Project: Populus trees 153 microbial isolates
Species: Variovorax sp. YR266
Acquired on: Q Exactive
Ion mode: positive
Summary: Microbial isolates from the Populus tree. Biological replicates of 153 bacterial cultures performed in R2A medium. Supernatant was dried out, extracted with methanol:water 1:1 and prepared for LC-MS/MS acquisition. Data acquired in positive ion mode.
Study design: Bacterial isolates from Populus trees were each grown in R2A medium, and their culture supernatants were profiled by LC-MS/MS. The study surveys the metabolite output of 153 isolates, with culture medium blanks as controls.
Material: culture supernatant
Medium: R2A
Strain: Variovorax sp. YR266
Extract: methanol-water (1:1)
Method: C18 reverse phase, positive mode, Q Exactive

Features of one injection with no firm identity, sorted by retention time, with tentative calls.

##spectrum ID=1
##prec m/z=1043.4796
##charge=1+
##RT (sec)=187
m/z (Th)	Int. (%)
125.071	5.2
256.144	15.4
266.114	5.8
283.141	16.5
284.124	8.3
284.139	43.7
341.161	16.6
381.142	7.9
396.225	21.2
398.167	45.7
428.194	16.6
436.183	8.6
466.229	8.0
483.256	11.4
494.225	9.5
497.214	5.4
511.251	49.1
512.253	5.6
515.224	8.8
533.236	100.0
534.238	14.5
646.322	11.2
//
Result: Ion C50H71N6O18+, likely [2M+H]+ of C25H35N3O9; structure open. Another ion of the same compound would help confirm this.
Fragment ions: 381.142 C16H21N4O7+ | 341.161 C18H21N4O3+ | 284.139 C16H18N3O2+ | 284.124 C12H18N3O5+ | 283.141 C12H19N4O4+ | 266.114 C12H16N3O4+ | 256.144 C15H18N3O+ | 125.071 C6H9N2O+

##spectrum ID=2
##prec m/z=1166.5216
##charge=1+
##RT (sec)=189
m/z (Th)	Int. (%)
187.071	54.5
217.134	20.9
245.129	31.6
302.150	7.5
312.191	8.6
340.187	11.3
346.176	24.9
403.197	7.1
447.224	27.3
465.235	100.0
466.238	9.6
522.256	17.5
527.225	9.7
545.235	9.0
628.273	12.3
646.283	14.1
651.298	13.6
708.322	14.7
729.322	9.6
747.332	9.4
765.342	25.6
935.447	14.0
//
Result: No confident formula. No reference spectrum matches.

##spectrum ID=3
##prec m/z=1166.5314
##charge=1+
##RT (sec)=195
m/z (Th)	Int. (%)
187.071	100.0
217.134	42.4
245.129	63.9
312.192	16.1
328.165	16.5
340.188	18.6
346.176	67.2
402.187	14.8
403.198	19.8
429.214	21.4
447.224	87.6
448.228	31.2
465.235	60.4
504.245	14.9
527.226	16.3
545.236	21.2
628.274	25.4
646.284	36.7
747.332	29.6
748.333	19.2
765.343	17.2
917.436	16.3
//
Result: No confident formula. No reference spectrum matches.

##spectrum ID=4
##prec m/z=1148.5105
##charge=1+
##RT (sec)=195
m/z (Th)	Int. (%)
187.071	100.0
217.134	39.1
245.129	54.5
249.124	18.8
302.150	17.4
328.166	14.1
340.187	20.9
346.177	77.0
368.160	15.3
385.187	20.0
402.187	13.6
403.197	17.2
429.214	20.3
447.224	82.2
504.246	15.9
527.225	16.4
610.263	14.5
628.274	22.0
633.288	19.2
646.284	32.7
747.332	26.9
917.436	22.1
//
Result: No confident formula. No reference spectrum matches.

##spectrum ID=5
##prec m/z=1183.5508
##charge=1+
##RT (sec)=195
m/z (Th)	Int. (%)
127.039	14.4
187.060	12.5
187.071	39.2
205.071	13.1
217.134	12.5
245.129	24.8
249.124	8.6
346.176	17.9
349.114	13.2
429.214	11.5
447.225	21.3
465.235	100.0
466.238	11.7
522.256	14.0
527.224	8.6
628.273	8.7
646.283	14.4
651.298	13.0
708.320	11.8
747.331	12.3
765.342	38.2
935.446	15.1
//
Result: Low-mass fragments fit 127.039 C6H7O3+. No confident formula. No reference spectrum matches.

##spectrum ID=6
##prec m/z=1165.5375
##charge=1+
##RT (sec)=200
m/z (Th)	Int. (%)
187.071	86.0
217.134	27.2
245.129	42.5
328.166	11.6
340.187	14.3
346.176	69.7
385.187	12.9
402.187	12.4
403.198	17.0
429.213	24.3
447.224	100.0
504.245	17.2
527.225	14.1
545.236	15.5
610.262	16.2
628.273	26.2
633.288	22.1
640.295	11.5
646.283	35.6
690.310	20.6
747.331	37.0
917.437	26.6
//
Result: No confident formula. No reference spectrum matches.

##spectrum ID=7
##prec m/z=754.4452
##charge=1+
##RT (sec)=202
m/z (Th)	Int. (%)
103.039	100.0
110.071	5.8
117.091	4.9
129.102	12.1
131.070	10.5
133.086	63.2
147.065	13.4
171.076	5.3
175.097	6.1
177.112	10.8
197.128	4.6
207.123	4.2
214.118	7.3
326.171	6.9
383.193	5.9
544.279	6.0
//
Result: Ion C32H68NO18+, likely [M+NH4]+ of C32H64O18; structure open.
Fragment ions: 383.193 C16H31O10+ | 207.123 C9H19O5+ | 177.112 C8H17O4+ | 175.097 C8H15O4+ | 147.065 C6H11O4+ | 133.086 C6H13O3+ | 131.070 C6H11O3+ | 117.091 C6H13O2+ | 103.039 C4H7O3+

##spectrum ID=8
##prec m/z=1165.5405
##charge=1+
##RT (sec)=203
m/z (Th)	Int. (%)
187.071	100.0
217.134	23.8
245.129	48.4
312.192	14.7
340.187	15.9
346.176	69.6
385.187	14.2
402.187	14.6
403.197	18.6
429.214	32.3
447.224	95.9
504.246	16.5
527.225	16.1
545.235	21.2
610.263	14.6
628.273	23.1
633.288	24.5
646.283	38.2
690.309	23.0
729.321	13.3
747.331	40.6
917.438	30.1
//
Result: No confident formula. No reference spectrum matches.
